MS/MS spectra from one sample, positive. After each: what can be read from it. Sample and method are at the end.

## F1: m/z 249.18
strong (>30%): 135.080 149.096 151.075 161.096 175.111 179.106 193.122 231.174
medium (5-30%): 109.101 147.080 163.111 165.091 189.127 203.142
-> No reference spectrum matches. No formula scored well. RT 9.7 min.

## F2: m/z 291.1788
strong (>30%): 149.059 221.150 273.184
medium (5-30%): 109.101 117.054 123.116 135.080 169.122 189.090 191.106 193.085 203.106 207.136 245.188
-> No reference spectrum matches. No formula scored well. Small ions: 123.116 C9H15+, 117.054 C5H9O3+, 109.101 C8H13+. RT 9.7 min.

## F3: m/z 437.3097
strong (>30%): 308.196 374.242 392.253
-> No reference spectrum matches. No formula scored well. RT 10.4 min.

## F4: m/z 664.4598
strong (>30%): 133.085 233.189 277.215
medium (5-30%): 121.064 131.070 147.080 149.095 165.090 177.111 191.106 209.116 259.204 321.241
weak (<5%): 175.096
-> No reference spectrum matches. No formula scored well. RT 9.5 min.

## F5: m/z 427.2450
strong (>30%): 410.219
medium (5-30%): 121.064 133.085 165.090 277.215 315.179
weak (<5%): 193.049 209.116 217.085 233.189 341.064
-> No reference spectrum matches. No formula scored well. RT 9.2 min.

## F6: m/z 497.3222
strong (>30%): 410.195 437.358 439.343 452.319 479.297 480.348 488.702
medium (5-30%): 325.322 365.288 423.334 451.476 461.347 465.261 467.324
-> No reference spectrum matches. No formula scored well. RT 9.4 min.

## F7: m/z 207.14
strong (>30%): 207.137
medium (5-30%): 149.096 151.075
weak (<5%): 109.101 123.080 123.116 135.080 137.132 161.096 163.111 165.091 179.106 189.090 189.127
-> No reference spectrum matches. No formula scored well. RT 10.1 min.

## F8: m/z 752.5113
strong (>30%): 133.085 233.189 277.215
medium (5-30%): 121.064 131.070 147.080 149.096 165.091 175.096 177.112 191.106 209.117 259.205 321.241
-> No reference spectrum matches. No formula scored well. Small ions: 149.096 C10H13O+. RT 10.3 min.

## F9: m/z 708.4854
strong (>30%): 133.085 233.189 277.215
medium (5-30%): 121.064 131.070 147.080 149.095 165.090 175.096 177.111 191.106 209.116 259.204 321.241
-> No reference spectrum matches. No formula scored well. RT 9.4 min.

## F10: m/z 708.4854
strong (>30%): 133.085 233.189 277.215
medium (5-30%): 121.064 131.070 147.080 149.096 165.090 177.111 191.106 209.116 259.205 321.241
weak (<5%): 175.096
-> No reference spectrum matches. No formula scored well. RT 10.4 min.

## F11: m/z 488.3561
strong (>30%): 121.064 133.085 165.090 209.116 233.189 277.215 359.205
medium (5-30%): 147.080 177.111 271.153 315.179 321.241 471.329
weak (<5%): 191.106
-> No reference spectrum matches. No formula scored well. RT 10.0 min.

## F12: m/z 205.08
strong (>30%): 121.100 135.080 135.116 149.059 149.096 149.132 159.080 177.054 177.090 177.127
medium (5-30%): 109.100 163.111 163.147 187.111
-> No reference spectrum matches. No formula scored well. RT 9.9 min.

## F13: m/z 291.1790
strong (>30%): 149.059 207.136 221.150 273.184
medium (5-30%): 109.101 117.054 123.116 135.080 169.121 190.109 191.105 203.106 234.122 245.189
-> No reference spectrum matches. No formula scored well. Small ions: 135.080 C9H11O+, 123.116 C9H15+, 117.054 C5H9O3+, 109.101 C8H13+. RT 10.7 min.

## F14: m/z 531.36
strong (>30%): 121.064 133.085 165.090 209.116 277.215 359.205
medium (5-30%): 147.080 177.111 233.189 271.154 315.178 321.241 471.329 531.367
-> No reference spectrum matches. No formula scored well. RT 10.7 min.

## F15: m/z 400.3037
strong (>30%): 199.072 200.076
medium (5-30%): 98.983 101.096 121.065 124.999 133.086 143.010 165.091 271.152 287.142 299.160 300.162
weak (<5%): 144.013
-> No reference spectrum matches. No formula scored well. Small ions: 165.091 C10H13O2+, 133.086 C6H13O3+, 121.065 C8H9O+, 101.096 C6H13O+. RT 9.3 min.

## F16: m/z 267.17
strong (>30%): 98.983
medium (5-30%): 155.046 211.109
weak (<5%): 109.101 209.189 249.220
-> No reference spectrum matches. No formula scored well. RT 10.9 min.

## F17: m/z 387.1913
strong (>30%): 331.129
medium (5-30%): 175.015 231.077 275.067 387.191
weak (<5%): 105.069
-> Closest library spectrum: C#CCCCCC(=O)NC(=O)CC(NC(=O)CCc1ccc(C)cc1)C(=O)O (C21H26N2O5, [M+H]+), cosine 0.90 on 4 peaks; too weak to name it. No formula scored well. RT 9.7 min.

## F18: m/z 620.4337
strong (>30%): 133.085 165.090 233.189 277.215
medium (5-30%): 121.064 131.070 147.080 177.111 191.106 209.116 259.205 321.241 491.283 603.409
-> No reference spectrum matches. No formula scored well. RT 9.6 min.

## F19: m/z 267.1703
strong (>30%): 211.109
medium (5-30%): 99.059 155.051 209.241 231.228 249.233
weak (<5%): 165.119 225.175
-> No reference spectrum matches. No formula scored well. RT 9.8 min.

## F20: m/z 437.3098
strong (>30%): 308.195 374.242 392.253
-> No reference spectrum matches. No formula scored well. RT 9.3 min.

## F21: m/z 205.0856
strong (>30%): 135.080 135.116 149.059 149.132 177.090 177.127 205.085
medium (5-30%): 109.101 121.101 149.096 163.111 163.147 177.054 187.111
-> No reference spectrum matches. No formula scored well. RT 11.1 min.

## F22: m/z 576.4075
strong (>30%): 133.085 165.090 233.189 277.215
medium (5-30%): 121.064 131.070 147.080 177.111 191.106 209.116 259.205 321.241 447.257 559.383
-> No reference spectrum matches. No formula scored well. RT 10.6 min.

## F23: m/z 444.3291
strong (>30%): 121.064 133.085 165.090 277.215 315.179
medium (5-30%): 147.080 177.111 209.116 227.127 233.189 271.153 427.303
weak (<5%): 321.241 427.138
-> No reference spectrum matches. No formula scored well. RT 9.1 min.

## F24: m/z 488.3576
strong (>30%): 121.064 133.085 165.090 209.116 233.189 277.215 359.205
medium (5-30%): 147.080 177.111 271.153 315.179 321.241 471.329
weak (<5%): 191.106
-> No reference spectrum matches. No formula scored well. RT 11.1 min.

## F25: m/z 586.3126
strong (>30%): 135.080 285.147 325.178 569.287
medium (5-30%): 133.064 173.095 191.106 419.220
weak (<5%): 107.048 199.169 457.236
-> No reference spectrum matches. No formula scored well. RT 9.1 min.

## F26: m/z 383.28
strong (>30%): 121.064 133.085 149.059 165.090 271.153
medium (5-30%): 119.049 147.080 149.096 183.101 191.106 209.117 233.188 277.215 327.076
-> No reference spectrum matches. No formula scored well. Small ions: 149.096 C10H13O+. RT 10.6 min.

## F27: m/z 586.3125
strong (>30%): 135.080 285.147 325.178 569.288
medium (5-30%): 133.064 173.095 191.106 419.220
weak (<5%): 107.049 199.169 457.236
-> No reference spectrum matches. No formula scored well. RT 10.2 min.

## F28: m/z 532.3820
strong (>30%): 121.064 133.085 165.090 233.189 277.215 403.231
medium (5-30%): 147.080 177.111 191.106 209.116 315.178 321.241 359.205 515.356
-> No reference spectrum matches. No formula scored well. RT 10.0 min.

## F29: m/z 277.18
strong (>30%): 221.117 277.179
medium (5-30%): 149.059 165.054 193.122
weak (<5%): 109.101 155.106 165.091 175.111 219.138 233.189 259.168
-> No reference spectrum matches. No formula scored well. RT 9.2 min.

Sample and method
Organism or sample type: Homo sapiens
Instrument: LTQ Orbitrap Velos
Sample: time: 0 h; material: primary human microvascular endothelial cells; treatment: icMERS-CoV infection; method: lipidomics, positive mode, HSS T3 column, LTQ Orbitrap Velos; extract: MPLEx chloroform phase (lipids)
Title: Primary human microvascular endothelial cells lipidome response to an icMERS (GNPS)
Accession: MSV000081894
